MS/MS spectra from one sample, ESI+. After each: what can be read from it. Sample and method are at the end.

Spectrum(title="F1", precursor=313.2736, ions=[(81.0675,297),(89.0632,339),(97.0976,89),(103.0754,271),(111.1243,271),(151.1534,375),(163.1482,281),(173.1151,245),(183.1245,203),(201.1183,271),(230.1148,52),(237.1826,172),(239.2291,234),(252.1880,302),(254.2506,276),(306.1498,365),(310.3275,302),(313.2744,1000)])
Best ion formula, uncertain: C19H37O3+. A better scan would help confirm this. Much of the strong signal is not assigned to this ion. Observed at 441 s.

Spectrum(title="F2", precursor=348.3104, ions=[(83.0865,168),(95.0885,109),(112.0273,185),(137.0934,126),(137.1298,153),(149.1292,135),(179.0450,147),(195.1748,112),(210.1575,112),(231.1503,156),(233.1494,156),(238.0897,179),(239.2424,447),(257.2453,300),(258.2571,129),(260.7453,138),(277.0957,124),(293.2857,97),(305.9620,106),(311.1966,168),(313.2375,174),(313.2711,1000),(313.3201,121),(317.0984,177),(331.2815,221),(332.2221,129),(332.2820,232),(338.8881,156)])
Best ion formula, uncertain: C19H42NO4+. Much of the strong signal is not assigned to this ion. Observed at 442 s.

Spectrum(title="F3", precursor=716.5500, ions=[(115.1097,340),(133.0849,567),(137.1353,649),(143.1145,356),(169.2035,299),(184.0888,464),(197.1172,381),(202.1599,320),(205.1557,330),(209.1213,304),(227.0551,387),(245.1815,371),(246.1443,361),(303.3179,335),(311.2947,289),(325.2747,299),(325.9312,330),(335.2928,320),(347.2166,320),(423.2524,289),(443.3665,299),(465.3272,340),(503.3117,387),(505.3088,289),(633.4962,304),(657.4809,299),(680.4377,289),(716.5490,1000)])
Best ion formula, uncertain: C36H78NO12+. A better scan would help confirm this. Observed at 444 s.

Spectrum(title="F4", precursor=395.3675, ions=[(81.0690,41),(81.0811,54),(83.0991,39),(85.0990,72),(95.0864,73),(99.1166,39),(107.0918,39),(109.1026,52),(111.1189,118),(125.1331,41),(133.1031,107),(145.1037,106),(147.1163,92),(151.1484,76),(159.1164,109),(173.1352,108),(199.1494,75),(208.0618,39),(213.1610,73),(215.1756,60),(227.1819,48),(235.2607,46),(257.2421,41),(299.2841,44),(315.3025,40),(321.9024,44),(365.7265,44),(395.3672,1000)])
Best ion formula, uncertain: C29H47+. Observed at 445 s.

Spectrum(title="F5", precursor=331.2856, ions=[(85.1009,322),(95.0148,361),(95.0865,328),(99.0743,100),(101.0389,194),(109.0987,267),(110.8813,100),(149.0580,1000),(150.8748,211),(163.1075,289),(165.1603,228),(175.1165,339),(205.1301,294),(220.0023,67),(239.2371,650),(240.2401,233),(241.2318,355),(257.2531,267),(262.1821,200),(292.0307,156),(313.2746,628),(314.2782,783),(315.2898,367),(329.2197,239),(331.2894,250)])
Best ion formula, uncertain: C19H39O4+. Much of the strong signal is not assigned to this ion. Observed at 445 s.

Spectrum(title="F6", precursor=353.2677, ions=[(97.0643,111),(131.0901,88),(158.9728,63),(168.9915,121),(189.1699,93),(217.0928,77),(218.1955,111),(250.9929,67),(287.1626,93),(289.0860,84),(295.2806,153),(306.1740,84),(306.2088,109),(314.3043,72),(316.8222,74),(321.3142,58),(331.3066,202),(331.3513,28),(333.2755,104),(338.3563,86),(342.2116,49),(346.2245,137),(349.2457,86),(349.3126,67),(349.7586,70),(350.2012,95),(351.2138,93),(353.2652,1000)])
Best ion formula, uncertain: C19H38NaO4+. This ion alone may not settle the call. Observed at 446 s.

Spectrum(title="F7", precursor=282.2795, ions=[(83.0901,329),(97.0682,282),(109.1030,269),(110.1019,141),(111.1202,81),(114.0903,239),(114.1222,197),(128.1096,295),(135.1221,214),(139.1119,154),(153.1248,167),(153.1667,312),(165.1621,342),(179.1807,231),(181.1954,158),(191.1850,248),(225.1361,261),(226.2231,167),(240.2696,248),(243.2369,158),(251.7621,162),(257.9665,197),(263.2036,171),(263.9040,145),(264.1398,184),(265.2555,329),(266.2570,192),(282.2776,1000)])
Best ion formula, uncertain: C18H36NO+. Much of the strong signal is not assigned to this ion. Observed at 450 s.

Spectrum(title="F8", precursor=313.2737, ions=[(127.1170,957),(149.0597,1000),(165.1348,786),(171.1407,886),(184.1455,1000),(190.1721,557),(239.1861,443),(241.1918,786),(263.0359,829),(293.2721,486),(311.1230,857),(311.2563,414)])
Best ion formula, uncertain: C19H37O3+. Observed at 450 s.

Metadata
Source: Homo sapiens
Mass spectrometer: maXis
Study design: Skin swabs from a single volunteer were collected at psoriasis lesions and at nearby healthy skin to compare skin metabolites. The design is a pilot observational comparison of lesional versus healthy skin, with blanks and empty swabs.
Run details: clinical group: healthy; method: C18 reverse phase, ESI positive, maXis; extract: ethanol-water (1:1); material: skin swab
Title: Metabolites of psoriasis vs healthy skin Pilot study
